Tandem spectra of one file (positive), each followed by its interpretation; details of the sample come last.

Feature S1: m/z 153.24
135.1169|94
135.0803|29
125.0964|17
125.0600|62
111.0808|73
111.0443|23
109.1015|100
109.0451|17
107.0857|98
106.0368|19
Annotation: Formula: undetermined. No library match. tR 4.8 min.

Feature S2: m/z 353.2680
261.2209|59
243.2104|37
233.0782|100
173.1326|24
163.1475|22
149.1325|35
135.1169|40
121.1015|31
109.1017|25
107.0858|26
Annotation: Small ions: 163.1475 C12H19+, 149.1325 C11H17+, 135.1169 C10H15+, 109.1017 C8H13+, 107.0858 C8H11+. Formula: undetermined. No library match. tR 5.1 min.

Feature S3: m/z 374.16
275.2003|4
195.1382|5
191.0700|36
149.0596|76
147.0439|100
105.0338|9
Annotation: Formula: undetermined. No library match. tR 4.5 min.

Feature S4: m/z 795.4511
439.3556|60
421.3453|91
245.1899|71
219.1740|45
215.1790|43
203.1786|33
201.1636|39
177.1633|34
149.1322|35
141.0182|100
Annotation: Small ions: 149.1322 C11H17+, 141.0182 C6H5O4+. Formula: undetermined. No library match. tR 4.6 min.

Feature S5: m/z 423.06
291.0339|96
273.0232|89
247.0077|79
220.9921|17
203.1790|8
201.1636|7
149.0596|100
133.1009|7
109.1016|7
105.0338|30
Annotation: Small ions: 133.1009 C10H13+, 109.1016 C8H13+. Formula: undetermined. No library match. tR 4.9 min.

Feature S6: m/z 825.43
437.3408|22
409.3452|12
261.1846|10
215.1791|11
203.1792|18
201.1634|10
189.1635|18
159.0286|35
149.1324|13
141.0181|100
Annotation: Small ions: 149.1324 C11H17+. Formula: undetermined. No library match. tR 4.6 min.

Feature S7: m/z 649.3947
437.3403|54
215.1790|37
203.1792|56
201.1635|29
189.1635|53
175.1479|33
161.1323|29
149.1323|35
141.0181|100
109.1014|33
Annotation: Small ions: 161.1323 C12H17+, 149.1323 C11H17+, 109.1014 C8H13+. Formula: undetermined. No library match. tR 4.6 min.

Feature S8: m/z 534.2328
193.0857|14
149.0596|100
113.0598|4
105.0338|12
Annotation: Formula: undetermined. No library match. tR 5.2 min.

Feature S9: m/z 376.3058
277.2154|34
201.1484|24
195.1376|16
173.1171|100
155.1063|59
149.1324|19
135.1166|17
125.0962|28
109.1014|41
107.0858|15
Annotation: Small ions: 173.1171 C9H17O3+, 155.1063 C9H15O2+, 149.1324 C11H17+, 135.1166 C10H15+, 125.0962 C8H13O+, 109.1014 C8H13+, 107.0858 C8H11+. Formula: undetermined. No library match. tR 4.6 min.

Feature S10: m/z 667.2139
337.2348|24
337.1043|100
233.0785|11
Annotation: Formula: undetermined. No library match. tR 5.0 min.

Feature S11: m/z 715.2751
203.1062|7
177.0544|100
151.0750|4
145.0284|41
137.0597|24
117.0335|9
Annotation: Formula: undetermined. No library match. tR 4.7 min.

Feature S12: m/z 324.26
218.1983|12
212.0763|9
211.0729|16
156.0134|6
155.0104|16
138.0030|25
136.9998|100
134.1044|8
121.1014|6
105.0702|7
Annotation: Small ions: 105.0702 C8H9+. Formula: undetermined. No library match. tR 5.3 min.

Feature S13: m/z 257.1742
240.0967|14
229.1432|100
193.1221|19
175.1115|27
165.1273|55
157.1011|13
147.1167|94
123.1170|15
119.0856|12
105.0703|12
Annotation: Small ions: 165.1273 C11H17O+, 123.1170 C9H15+. Formula: undetermined. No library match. tR 4.5 min.

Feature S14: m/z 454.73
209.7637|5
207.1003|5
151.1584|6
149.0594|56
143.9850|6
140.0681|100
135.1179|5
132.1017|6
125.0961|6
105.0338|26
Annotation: Small ions: 132.1017 C6H14NO2+, 125.0961 C8H13O+. Formula: undetermined. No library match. tR 4.8 min.

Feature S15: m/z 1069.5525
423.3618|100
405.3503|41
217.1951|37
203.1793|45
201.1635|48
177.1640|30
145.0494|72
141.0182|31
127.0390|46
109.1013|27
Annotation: Small ions: 141.0182 C6H5O4+, 127.0390 C6H7O3+, 109.1013 C8H13+. Formula: undetermined. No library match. tR 4.7 min.

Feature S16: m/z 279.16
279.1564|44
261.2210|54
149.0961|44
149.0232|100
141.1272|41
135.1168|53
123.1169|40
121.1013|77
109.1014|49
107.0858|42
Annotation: Small ions: 149.0961 C10H13O+, 141.1272 C9H17O+, 135.1168 C10H15+, 123.1169 C9H15+, 109.1014 C8H13+, 107.0858 C8H11+. Formula: undetermined. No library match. tR 4.6 min.

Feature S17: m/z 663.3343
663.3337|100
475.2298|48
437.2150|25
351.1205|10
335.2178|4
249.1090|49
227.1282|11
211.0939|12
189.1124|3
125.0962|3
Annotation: Small ions: 125.0962 C8H13O+. Formula: undetermined. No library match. tR 5.1 min.

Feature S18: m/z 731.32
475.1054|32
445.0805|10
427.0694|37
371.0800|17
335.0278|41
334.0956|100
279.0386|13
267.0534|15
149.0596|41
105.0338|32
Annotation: Formula: undetermined. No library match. tR 4.9 min.

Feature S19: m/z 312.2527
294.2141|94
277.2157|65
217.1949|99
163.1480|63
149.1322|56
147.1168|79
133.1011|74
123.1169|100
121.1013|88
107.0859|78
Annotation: Small ions: 163.1480 C12H19+, 149.1322 C11H17+, 123.1169 C9H15+, 107.0859 C8H11+. Formula: undetermined. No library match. tR 5.0 min.

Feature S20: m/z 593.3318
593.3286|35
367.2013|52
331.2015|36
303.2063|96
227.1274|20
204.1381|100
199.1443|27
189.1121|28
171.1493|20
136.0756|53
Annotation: Small ions: 171.1493 C9H19N2O+, 136.0756 C8H10NO+. Possible markers: 136.0756 (tyrosine immonium). Formula: undetermined. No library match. tR 4.7 min.

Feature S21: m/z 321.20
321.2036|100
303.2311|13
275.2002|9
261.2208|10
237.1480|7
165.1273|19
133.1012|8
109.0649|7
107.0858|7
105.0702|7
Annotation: Small ions: 165.1273 C11H17O+, 133.1012 C10H13+, 109.0649 C7H9O+, 107.0858 C8H11+, 105.0702 C8H9+. Formula: undetermined. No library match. tR 4.7 min.

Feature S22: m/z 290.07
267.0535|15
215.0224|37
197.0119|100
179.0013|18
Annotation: Reads as calcium adduct ion (CaC13H16NO4+). (p = 0.84). tR 4.8 min.

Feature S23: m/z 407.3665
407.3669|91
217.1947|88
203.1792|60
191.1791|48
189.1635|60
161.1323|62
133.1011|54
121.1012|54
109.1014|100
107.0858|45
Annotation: Small ions: 161.1323 C12H17+, 133.1011 C10H13+, 109.1014 C8H13+, 107.0858 C8H11+. Formula: undetermined. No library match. tR 4.6 min.

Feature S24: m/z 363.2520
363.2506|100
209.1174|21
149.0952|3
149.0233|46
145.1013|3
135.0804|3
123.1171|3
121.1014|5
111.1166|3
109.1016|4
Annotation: Small ions: 145.1013 C11H13+, 135.0804 C9H11O+, 123.1171 C9H15+, 111.1166 C8H15+, 109.1016 C8H13+. Formula: undetermined. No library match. tR 5.0 min.

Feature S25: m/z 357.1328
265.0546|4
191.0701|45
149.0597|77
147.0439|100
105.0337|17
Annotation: Formula: undetermined. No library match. tR 4.5 min.

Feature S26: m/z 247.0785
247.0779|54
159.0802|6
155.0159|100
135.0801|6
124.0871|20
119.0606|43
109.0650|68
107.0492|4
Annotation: Small ions: 135.0801 C9H11O+, 124.0871 C6H10N3+, 119.0606 C7H7N2+, 109.0650 C7H9O+. Formula: undetermined. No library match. tR 4.6 min.

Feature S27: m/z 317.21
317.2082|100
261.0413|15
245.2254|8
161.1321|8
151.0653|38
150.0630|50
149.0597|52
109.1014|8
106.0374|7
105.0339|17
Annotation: Small ions: 161.1321 C12H17+, 109.1014 C8H13+. Formula: undetermined. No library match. tR 5.0 min.

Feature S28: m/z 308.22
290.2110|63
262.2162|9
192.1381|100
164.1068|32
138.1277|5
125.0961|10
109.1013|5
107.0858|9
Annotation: Small ions: 164.1068 C10H14NO+, 125.0961 C8H13O+, 109.1013 C8H13+, 107.0858 C8H11+. Formula: undetermined. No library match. tR 5.2 min.

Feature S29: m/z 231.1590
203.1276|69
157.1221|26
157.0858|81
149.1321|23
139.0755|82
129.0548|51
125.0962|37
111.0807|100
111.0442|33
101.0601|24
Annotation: Small ions: 157.1221 C9H17O2+, 157.0858 C8H13O3+, 129.0548 C6H9O3+, 125.0962 C8H13O+, 111.0807 C7H11O+, 101.0601 C5H9O2+. Formula: undetermined. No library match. tR 4.7 min.

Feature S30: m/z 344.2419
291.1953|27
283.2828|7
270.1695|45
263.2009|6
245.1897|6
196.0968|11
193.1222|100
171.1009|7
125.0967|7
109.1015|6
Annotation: Small ions: 125.0967 C8H13O+, 109.1015 C8H13+. Formula: undetermined. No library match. tR 5.0 min.

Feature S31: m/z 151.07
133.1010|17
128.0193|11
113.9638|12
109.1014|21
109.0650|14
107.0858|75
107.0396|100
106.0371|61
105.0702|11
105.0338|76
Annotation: Formula: undetermined. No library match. tR 4.9 min.

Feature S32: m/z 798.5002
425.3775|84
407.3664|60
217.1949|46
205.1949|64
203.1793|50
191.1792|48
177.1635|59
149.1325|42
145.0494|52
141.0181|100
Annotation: Small ions: 149.1325 C11H17+. Formula: undetermined. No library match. tR 4.6 min.

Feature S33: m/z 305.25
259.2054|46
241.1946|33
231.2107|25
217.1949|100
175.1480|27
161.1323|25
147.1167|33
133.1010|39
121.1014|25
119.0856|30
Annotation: Formula: undetermined. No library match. tR 5.2 min.

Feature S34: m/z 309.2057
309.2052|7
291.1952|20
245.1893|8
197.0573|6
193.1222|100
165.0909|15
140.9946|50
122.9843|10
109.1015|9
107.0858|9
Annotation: Small ions: 109.1015 C8H13+, 107.0858 C8H11+. Formula: undetermined. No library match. tR 5.0 min.

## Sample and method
Listed for the study as a whole: Homo sapiens, Felis catus
Mass spectrometer: qExactive
Study design: Swab samples from skin, mouth, stool, fermented foods and household surfaces were collected from people who ferment foods at home, to study the chemical ecology of home food fermentation. Samples were analysed by untargeted LC-MS/MS within 48 hours of collection.
Preparation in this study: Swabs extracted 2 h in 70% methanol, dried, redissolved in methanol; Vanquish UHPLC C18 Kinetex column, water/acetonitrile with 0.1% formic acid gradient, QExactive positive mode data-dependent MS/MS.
Extract: 70% methanol swab extract
Method: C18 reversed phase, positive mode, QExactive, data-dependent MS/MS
Title: Fermentation Festival Samples GNPS
Keywords: Fermentation
